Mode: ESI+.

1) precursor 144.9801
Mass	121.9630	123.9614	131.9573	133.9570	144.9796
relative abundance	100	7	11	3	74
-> Reads as inorganic or metal-containing ion. A better scan would help confirm this. Retention time: 864 s.

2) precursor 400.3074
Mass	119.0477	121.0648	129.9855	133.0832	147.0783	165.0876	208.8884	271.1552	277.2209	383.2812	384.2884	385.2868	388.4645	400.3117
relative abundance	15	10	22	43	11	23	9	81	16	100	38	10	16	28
assignment	C8H7O+	-	-	-	-	-	-	C14H23O5+	-	C22H39O5+ loss of NH3	-	-	-	-
-> Best ion formula, uncertain: C22H42NO5+. Retention time: 864 s.
Possible structures for C22H38O5 [M+NH4]+ (probability): Unoprostone, CCCCCCCC(=O)CCC1C(O)CC(O)C1CC=CCCCC(=O)O, p=26%; something else, p=74%

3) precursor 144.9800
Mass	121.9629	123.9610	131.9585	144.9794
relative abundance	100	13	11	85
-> Reads as inorganic or metal-containing ion. A better scan would help confirm this. Retention time: 865 s.

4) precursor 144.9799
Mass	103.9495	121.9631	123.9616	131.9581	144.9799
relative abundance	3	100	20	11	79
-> Reads as inorganic or metal-containing ion. A better scan would help confirm this. Retention time: 866 s.

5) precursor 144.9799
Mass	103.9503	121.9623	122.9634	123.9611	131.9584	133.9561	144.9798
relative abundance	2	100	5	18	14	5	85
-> Reads as inorganic or metal-containing ion. A better scan would help confirm this. Retention time: 868 s.

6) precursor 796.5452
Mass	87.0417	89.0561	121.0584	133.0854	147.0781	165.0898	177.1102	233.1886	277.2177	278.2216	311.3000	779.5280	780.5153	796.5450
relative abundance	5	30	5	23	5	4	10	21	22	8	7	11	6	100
assignment	-	-	-	-	-	C10H13O2+	C8H17O4+	-	C18H29O2+	-	-	-	-	C40H78NO14+ (precursor)
-> Best ion formula, uncertain: C40H78NO14+. A better scan would help confirm this. Retention time: 868 s.
Possible structures for C40H74O14 [M+NH4]+ (probability): CCCCCCCCc1ccc(OCCOCCOCCOCCOCCOCCOCCOCCOCCOCCOCCOCCOCCO)cc1, p=6%; Triton X-100.13, CC(C)(C)CC(C)(C)c1ccc(OCCOCCOCCOCCOCCOCCOCCOCCOCCOCCOCCOCCOCCO)cc1, p=5%; something else, p=89%

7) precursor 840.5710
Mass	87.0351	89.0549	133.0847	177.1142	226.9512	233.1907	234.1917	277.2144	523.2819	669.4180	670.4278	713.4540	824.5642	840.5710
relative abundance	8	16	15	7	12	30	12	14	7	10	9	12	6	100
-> Ion formula C42H82NO15+; adduct and structure open. A better scan would help confirm this. Retention time: 869 s.

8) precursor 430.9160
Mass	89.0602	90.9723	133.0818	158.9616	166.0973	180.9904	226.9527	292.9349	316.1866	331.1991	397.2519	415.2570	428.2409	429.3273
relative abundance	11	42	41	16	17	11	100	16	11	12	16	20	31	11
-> Reads as inorganic or metal-containing ion. A better scan would help confirm this. Retention time: 870 s.

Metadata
Organism or sample type: Citrus sinensis
Mass spectrometer: maXis 4G
Extract: ethanol (100%)
Material: leaf
Title: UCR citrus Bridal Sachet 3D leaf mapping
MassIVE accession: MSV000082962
